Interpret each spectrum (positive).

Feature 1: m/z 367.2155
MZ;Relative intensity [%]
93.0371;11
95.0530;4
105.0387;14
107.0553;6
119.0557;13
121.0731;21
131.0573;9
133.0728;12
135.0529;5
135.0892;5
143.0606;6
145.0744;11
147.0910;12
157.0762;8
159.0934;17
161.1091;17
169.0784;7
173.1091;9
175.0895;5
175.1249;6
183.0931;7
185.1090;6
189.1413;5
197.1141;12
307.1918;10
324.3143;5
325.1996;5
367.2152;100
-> Small ions: 157.0762 C10H9N2+, 143.0606 C9H7N2+. tR 395 s.

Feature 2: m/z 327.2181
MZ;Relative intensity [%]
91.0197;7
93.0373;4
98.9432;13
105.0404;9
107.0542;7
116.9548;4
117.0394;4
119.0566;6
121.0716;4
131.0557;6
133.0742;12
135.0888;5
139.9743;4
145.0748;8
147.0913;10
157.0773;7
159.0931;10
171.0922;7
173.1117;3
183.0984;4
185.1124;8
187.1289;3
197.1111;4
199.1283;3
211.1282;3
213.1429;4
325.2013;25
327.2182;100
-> Small ions: 171.0922 C11H11N2+, 147.0913 C9H11N2+. tR 374 s.

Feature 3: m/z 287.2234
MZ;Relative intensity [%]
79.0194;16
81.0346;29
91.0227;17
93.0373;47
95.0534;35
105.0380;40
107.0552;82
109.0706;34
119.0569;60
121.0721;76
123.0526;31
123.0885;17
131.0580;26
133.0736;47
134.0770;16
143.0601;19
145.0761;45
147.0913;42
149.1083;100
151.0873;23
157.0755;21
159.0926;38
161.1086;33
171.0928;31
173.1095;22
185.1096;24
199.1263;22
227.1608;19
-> Small ions: 157.0755 C10H9N2+, 147.0913 C9H11N2+, 145.0761 C9H9N2+, 143.0601 C9H7N2+. tR 402 s.

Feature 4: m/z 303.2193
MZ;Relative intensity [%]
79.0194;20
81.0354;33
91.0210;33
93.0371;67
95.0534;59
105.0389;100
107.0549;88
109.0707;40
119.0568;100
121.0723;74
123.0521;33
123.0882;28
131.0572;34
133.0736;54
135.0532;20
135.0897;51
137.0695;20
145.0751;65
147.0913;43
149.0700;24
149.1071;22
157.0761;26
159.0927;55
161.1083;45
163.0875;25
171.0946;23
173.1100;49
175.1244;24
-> Small ions: 157.0761 C10H9N2+, 149.1071 C9H13N2+, 147.0913 C9H11N2+. tR 374 s.

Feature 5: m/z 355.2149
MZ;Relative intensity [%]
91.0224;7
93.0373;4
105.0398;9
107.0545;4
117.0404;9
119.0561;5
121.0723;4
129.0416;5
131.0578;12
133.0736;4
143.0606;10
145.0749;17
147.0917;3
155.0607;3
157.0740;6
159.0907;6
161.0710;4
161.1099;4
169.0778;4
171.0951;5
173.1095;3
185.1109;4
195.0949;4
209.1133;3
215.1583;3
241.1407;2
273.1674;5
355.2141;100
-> Best ion formula, uncertain: C23H28N2Na+. This scan alone may not settle the call. tR 395 s.

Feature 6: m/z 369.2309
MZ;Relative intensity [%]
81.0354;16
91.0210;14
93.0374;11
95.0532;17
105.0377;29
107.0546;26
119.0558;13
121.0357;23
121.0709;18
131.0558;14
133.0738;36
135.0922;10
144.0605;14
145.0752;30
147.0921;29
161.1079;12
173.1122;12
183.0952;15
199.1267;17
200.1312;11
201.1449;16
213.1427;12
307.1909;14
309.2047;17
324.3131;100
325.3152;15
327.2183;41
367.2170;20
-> Small ions: 161.1079 C10H13N2+, 147.0921 C9H11N2+, 135.0922 C8H11N2+. tR 387 s.

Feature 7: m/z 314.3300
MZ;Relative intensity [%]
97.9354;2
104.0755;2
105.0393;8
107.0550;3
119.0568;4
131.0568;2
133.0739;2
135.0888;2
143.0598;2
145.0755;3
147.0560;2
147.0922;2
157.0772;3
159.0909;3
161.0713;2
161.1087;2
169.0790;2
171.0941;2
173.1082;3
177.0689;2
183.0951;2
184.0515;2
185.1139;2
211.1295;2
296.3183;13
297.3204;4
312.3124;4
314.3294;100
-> Mass differences fit H2O to 296.3183. tR 382 s.

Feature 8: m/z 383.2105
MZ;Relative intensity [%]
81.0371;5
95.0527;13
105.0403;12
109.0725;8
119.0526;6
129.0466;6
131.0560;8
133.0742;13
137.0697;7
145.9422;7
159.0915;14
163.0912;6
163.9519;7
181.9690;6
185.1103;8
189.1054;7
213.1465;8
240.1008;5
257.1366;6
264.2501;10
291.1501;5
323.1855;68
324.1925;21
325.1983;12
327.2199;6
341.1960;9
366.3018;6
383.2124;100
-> Small ions: 159.0915 C10H11N2+. tR 389 s.

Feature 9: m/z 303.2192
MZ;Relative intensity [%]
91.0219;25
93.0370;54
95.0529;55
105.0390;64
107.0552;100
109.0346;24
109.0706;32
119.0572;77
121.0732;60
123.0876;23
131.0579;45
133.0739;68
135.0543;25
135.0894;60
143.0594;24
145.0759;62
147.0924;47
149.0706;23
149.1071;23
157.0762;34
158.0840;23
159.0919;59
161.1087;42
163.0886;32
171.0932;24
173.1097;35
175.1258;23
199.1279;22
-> Small ions: 159.0919 C10H11N2+, 157.0762 C10H9N2+, 149.1071 C9H13N2+, 145.0759 C9H9N2+. tR 381 s.

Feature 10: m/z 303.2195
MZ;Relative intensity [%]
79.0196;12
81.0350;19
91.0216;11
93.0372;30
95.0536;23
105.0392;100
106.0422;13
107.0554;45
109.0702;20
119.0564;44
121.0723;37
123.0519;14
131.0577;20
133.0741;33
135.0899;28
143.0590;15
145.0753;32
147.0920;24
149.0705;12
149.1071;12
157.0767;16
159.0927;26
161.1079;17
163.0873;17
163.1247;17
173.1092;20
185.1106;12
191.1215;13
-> Small ions: 161.1079 C10H13N2+, 149.1071 C9H13N2+, 147.0920 C9H11N2+. tR 376 s.

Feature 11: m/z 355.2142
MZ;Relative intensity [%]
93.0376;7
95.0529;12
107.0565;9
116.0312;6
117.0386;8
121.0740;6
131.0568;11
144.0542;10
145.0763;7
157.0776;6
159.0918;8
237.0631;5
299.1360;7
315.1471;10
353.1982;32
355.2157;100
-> Best ion formula, uncertain: C23H28N2Na+. This scan alone may not settle the call. tR 384 s.

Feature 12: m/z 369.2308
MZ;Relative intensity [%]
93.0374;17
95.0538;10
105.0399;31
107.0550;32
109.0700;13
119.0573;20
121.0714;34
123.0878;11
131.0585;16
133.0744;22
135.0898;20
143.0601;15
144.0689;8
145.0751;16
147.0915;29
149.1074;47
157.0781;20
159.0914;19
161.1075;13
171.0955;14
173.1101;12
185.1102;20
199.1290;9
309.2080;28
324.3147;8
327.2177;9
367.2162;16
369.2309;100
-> Mass differences fit C2H4O2 to 309.2080. Small ions: 161.1075 C10H13N2+, 159.0914 C10H11N2+, 149.1074 C9H13N2+, 147.0915 C9H11N2+, 143.0601 C9H7N2+. tR 401 s.

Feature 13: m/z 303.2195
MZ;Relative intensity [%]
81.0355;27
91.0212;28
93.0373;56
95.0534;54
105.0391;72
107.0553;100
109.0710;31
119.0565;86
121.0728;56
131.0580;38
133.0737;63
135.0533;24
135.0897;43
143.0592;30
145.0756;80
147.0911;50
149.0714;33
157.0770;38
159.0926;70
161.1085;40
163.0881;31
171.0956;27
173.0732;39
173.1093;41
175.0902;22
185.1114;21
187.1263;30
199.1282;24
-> Unassigned. tR 386 s.

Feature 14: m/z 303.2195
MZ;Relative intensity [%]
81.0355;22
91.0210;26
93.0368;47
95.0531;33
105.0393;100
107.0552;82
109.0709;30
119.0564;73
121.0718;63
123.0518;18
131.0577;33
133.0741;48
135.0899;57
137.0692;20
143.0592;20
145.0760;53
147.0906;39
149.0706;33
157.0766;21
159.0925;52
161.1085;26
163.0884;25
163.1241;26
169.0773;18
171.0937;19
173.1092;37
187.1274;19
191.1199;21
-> Small ions: 157.0766 C10H9N2+, 145.0760 C9H9N2+. tR 377 s.

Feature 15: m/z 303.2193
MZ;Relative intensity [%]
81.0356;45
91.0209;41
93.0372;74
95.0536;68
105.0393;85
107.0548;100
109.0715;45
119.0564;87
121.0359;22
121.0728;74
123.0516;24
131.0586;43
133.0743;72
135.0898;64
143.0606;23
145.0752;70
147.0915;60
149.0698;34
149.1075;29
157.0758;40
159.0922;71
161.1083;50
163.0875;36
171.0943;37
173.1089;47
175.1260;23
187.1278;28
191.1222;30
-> Small ions: 159.0922 C10H11N2+, 157.0758 C10H9N2+, 149.1075 C9H13N2+, 147.0915 C9H11N2+, 143.0606 C9H7N2+. tR 379 s.

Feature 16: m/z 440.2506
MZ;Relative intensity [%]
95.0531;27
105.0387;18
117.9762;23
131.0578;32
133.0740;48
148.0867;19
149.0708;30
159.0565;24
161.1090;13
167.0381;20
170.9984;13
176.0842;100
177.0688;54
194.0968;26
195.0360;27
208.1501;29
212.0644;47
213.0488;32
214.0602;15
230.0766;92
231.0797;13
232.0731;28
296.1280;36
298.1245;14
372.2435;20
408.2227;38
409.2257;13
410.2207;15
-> Mass differences fit CH4O to 408.2227. Small ions: 148.0867 C8H10N3+. tR 379 s.

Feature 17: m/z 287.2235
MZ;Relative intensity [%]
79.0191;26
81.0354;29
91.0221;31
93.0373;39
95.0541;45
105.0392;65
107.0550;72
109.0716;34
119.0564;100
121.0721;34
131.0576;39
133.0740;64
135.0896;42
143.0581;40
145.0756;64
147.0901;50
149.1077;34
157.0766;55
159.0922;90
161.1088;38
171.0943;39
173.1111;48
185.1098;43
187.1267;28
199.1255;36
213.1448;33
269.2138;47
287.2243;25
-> Small ions: 159.0922 C10H11N2+, 157.0766 C10H9N2+, 149.1077 C9H13N2+, 145.0756 C9H9N2+. tR 400 s.

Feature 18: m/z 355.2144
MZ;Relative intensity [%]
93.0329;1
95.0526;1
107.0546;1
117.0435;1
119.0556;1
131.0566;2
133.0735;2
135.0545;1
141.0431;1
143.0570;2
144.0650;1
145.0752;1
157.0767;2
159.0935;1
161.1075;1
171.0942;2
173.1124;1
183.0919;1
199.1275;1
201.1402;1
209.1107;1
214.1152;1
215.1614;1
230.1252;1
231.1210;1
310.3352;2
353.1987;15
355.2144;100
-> Small ions: 161.1075 C10H13N2+, 144.0650 C6H10NO3+. tR 375 s.

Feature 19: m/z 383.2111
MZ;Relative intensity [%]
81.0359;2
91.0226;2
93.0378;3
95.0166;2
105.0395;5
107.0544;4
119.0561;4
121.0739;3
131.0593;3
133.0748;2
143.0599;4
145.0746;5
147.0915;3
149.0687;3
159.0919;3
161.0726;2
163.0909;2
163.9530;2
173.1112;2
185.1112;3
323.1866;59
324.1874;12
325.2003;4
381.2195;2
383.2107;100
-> Small ions: 147.0915 C9H11N2+, 143.0599 C9H7N2+. tR 387 s.

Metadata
Sample origin: Sarcophyton glaucum
MS platform: maXis
Preparation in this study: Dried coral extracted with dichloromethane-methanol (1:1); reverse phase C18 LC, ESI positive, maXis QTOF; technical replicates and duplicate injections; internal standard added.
Strain: S. glaucum clade F
Setting: Short Drop-Off
Method: C18 reverse phase, ESI positive, maXis
Material: soft coral crude extract
Extract: dichloromethane-methanol (1:1)
Latitude and longitude as deposited: 7.27 N, 134.53 E
Project: Sarcophyton coral samples from Palau
